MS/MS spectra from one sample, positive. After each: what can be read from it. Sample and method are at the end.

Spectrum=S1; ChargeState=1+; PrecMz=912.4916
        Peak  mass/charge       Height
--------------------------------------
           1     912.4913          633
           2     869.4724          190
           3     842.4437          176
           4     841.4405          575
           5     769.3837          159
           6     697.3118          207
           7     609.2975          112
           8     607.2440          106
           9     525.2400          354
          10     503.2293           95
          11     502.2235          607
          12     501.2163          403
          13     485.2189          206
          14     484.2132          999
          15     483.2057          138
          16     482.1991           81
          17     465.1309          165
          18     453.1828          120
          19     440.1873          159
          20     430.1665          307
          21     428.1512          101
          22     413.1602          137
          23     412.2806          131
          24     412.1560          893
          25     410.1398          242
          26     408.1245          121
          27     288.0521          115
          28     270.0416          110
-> Not annotated. Observed at 559 s.

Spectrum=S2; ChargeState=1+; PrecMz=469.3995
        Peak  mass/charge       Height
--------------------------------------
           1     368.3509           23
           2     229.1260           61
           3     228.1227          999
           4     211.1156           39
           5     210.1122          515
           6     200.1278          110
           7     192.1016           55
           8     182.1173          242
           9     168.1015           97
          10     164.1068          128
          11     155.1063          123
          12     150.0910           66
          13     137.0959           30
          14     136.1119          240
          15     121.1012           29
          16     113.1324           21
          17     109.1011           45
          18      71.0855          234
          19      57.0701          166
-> Tentative formulas, best first: C27H53N2O4+, score 0.76. The first would be C27H52N2O4 as [M+H]+. Assuming C27H53N2O4+: fragments: 228.1227 C11H18NO4+, 210.1122 C11H16NO3+, 200.1278 C10H18NO3+, 192.1016 C11H14NO2+, 182.1173 C10H16NO2+, 168.1015 C9H14NO2+, 164.1068 C10H14NO+, 155.1063 C9H15O2+, 150.0910 C9H12NO+, 136.1119 C9H14N+, 109.1011 C8H13+, 71.0855 C5H11+, 57.0701 C4H9+. Observed at 556 s.

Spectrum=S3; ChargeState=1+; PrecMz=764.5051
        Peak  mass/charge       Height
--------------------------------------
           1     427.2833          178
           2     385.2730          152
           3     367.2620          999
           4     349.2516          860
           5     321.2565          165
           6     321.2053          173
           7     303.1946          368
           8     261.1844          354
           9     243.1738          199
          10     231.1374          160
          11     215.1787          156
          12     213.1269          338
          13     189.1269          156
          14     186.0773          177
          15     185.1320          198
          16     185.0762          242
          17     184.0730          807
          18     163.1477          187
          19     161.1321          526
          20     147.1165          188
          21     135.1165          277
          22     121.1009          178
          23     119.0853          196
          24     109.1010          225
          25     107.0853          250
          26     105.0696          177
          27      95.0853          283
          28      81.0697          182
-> Fragments with one fitting formula: 163.1477 C12H19+, 161.1321 C12H17+, 147.1165 C11H15+, 135.1165 C10H15+, 121.1009 C9H13+, 119.0853 C9H11+, 109.1010 C8H13+, 107.0853 C8H11+, 105.0696 C8H9+, 95.0853 C7H11+, 81.0697 C6H9+. Observed at 552 s.

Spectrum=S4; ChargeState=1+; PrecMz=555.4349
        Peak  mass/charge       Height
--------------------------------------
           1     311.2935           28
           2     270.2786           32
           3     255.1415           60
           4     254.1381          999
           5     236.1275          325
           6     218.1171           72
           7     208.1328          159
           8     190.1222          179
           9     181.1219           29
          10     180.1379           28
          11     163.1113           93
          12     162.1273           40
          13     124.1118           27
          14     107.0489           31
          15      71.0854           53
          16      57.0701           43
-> Ion formula probably C31H59N2O6+. Observed at 552 s.
Annotated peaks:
- 57.0701 C4H9+
- 71.0854 C5H11+
- 162.1273 C11H16N+
- 163.1113 C11H15O+
- 190.1222 C12H16NO+
- 208.1328 C12H18NO2+
- 218.1171 C13H16NO2+
- 236.1275 C13H18NO3+
- 254.1381 C13H20NO4+

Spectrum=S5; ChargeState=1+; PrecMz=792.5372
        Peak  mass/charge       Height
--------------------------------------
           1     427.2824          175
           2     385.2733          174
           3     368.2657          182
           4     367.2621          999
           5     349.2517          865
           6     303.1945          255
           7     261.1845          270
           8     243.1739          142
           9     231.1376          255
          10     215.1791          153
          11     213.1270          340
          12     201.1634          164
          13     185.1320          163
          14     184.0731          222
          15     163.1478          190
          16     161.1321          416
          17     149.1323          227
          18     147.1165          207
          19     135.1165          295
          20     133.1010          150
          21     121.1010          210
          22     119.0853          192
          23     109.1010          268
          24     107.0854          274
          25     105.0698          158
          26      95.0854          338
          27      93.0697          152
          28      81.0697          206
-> Fragments with one fitting formula: 163.1478 C12H19+, 161.1321 C12H17+, 149.1323 C11H17+, 147.1165 C11H15+, 135.1165 C10H15+, 133.1010 C10H13+, 121.1010 C9H13+, 119.0853 C9H11+, 109.1010 C8H13+, 107.0854 C8H11+, 105.0698 C8H9+, 95.0854 C7H11+, 93.0697 C7H9+, 81.0697 C6H9+. Observed at 553 s.

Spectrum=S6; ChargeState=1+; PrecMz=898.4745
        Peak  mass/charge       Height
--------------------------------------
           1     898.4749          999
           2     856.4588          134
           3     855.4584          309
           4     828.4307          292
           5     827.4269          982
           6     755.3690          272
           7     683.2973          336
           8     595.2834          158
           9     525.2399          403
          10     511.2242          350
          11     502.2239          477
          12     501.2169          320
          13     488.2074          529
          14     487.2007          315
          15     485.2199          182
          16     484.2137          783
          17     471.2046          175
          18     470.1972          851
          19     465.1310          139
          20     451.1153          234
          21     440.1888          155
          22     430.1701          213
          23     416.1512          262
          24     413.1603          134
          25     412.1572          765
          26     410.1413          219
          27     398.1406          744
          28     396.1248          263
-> No confident match or formula. Observed at 558 s.

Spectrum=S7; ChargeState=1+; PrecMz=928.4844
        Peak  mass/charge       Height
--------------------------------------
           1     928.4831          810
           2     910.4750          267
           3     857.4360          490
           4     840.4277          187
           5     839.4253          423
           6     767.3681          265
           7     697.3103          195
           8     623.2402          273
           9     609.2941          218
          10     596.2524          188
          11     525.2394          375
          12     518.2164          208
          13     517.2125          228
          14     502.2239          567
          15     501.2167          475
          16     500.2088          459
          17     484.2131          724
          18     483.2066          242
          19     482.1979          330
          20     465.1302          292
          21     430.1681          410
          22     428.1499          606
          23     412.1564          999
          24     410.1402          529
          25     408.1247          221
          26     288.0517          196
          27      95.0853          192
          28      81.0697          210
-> Precursor loses H2O to 910.4750. Fragments with one fitting formula: 95.0853 C7H11+, 81.0697 C6H9+. Observed at 555 s.

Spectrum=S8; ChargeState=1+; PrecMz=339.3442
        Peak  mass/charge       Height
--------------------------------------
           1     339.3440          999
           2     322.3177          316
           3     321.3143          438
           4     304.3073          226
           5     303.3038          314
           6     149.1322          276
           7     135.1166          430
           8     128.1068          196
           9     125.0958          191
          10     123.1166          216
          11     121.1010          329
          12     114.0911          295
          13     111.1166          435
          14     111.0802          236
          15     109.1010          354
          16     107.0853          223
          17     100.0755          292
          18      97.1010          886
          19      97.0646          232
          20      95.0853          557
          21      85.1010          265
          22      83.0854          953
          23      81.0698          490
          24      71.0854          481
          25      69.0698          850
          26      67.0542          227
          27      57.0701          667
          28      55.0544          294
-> C22H44NO+; most likely C22H43NO as [M+H]+. No structure assigned. What was isolated is the M+1 isotope of that ion. Observed at 558 s.

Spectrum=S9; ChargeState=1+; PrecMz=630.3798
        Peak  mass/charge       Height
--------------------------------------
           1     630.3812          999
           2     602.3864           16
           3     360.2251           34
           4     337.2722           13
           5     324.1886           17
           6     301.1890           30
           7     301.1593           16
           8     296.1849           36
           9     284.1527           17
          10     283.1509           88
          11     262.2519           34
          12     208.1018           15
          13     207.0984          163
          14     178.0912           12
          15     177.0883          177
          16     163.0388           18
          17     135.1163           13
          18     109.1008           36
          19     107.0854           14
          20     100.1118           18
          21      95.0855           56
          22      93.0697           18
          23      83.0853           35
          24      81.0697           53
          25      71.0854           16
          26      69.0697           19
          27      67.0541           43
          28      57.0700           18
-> C31H53N5NaO7+; most likely C31H53N5O7 as [M+Na]+. No structure assigned. This ion alone may not settle the call. Observed at 559 s.
Annotated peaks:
- 57.0700 C4H9+
- 67.0541 C5H7+
- 69.0697 C5H9+
- 71.0854 C5H11+
- 81.0697 C6H9+
- 83.0853 C6H11+
- 93.0697 C7H9+
- 95.0855 C7H11+
- 100.1118 C6H14N+
- 107.0854 C8H11+
- 109.1008 C8H13+
- 135.1163 C10H15+
- 163.0388 C9H7O3+
- 177.0883 C9H14NaO2+
- 207.0984 C10H16NaO3+
- 262.2519 C18H32N+
- 283.1509 C13H24NaO5+
- 301.1593 C22H21O+
- 324.1886 C14H27N3NaO4+
- 337.2722 C21H37O3+
- 360.2251 C18H31N3NaO3+
- 602.3864 C30H53N5NaO6+
- 630.3812 C31H53N5NaO7+ (precursor)

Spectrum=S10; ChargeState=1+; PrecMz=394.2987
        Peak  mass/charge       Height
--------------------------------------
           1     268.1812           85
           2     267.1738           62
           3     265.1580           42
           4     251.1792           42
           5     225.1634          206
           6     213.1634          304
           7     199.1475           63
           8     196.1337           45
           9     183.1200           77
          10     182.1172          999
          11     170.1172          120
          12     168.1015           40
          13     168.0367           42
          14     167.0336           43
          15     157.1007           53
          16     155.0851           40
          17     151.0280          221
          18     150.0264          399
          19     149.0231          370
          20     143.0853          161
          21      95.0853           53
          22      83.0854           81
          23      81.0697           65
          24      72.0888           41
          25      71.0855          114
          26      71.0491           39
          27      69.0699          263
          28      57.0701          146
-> Fragments with one fitting formula: 170.1172 C9H16NO2+, 157.1007 C12H13+, 143.0853 C11H11+, 95.0853 C7H11+, 83.0854 C6H11+, 81.0697 C6H9+, 71.0855 C5H11+, 69.0699 C5H9+, 57.0701 C4H9+. Observed at 556 s.

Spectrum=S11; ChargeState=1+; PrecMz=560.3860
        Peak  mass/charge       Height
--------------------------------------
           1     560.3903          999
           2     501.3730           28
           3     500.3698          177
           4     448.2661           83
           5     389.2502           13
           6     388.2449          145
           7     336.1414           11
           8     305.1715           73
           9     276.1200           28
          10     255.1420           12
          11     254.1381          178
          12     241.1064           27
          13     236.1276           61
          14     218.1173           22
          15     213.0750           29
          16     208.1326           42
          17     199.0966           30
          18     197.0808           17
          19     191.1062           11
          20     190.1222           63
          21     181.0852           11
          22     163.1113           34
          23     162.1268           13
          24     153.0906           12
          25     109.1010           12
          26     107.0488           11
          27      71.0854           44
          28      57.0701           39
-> Fragments with one fitting formula: 163.1113 C11H15O+, 162.1268 C11H16N+, 109.1010 C8H13+, 107.0488 C7H7O+, 71.0854 C5H11+, 57.0701 C4H9+. Observed at 552 s.

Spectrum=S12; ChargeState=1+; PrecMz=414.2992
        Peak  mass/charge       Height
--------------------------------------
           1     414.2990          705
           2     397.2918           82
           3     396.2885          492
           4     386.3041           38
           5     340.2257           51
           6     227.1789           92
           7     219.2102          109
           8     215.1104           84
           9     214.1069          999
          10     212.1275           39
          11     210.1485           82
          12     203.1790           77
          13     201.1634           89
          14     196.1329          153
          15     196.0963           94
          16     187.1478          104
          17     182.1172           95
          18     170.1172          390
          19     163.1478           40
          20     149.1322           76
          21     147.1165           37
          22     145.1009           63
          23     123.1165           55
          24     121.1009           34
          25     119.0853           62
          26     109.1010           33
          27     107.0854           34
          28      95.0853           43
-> C26H40NO3+; most likely C26H39NO3 as [M+H]+. No structure assigned. Observed at 554 s.
Annotated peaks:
- 95.0853 C7H11+
- 119.0853 C9H11+
- 123.1165 C9H15+
- 145.1009 C11H13+
- 149.1322 C11H17+
- 163.1478 C12H19+
- 170.1172 C9H16NO2+
- 182.1172 C10H16NO2+
- 187.1478 C14H19+
- 196.0963 C10H14NO3+
- 196.1329 C11H18NO2+
- 201.1634 C15H21+
- 203.1790 C15H23+
- 210.1485 C12H20NO2+
- 219.2102 C16H27+
- 227.1789 C17H23+
- 340.2257 C22H30NO2+
- 396.2885 C26H38NO2+
- 414.2990 C26H40NO3+ (precursor)
Chance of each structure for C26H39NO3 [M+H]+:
- CC=C(C)C1C=CC2CC(C)CC(C)C2C1C(O)=C1C(=O)C(C(C)CC)N(C)C1=O, p=0.28
- Trichobotrysin E, CC=C(C)C1C(C)=CC2CCCC(C)C2C1C(O)=C1C(=O)C(C(C)CC)N(C)C1=O, p=0.17
- something else, p=0.55

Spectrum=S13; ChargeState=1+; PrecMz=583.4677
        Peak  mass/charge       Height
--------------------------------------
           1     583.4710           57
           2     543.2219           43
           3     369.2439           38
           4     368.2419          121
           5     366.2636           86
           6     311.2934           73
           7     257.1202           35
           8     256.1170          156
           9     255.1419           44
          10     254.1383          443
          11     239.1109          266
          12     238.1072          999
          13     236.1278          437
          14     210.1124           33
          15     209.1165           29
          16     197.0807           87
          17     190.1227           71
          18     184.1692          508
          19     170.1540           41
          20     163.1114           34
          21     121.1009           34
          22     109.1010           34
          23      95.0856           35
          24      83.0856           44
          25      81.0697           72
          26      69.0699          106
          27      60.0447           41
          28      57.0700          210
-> Fragments with one fitting formula: 81.0697 C6H9+, 69.0699 C5H9+, 57.0700 C4H9+. Tentative formulas, best first: C33H63N2O6+, score 0.44. Observed at 554 s.

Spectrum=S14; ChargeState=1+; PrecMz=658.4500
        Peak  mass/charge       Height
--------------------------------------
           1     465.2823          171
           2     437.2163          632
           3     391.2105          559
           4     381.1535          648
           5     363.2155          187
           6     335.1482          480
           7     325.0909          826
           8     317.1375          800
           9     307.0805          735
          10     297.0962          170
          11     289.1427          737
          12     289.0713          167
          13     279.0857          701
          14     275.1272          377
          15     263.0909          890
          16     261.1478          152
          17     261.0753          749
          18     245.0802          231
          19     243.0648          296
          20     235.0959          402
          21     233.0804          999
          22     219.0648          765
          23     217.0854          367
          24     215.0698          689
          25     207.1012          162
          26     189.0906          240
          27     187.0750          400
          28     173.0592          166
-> Ion formula probably C35H64NO10+. Observed at 559 s.
Annotated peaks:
- 173.0592 C11H9O2+
- 187.0750 C12H11O2+
- 189.0906 C12H13O2+
- 207.1012 C12H15O3+
- 215.0698 C13H11O3+
- 217.0854 C13H13O3+
- 219.0648 C12H11O4+
- 233.0804 C13H13O4+
- 235.0959 C13H15O4+
- 243.0648 C14H11O4+
- 245.0802 C14H13O4+
- 261.0753 C14H13O5+
- 261.1478 C16H21O3+
- 263.0909 C14H15O5+
- 275.1272 C16H19O4+
- 279.0857 C14H15O6+
- 289.0713 C15H13O6+
- 289.1427 C17H21O4+
- 297.0962 C14H17O7+
- 307.0805 C15H15O7+
- 317.1375 C18H21O5+
- 325.0909 C15H17O8+
- 335.1482 C18H23O6+

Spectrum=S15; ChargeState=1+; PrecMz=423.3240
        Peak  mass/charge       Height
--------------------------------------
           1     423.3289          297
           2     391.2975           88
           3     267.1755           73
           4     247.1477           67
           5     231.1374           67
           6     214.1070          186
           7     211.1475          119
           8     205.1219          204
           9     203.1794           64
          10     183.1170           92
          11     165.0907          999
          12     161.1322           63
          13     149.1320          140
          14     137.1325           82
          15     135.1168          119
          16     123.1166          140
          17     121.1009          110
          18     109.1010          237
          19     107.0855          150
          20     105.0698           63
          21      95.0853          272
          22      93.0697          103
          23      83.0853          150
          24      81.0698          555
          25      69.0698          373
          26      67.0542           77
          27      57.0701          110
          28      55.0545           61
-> Ion formula probably C29H43O2+. Observed at 554 s.
Annotated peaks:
- 55.0545 C4H7+
- 57.0701 C4H9+
- 67.0542 C5H7+
- 69.0698 C5H9+
- 81.0698 C6H9+
- 83.0853 C6H11+
- 93.0697 C7H9+
- 95.0853 C7H11+
- 105.0698 C8H9+
- 107.0855 C8H11+
- 109.1010 C8H13+
- 121.1009 C9H13+
- 123.1166 C9H15+
- 135.1168 C10H15+
- 137.1325 C10H17+
- 149.1320 C11H17+
- 161.1322 C12H17+
- 165.0907 C10H13O2+
- 183.1170 C14H15+
- 203.1794 C15H23+
- 205.1219 C13H17O2+
- 211.1475 C16H19+
- 231.1374 C15H19O2+
- 391.2975 C28H39O+
- 423.3289 C29H43O2+ (precursor)
Chance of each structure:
- CC(C)=CCCC(C)=CC=CC(C)=CCCC1(C)CCc2c(C)c(O)c(C)c(C)c2O1 as [M+H]+, p=0.13
- Vatiquinone, CC(C)=CCCC(C)=CCCC(C)=CCCC(C)(O)CCC1=C(C)C(=O)C(C)=C(C)C1=O as [M+H-H2O]+, p=0.07
- something else, p=0.80

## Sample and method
Sample origin: Alternaria
MS platform: Q Exactive
Method: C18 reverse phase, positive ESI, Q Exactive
Material: fungal culture extract
Time: 3 weeks
Extract: ethyl acetate
Dataset: Chemical and Genetic Fungal Diversity
MassIVE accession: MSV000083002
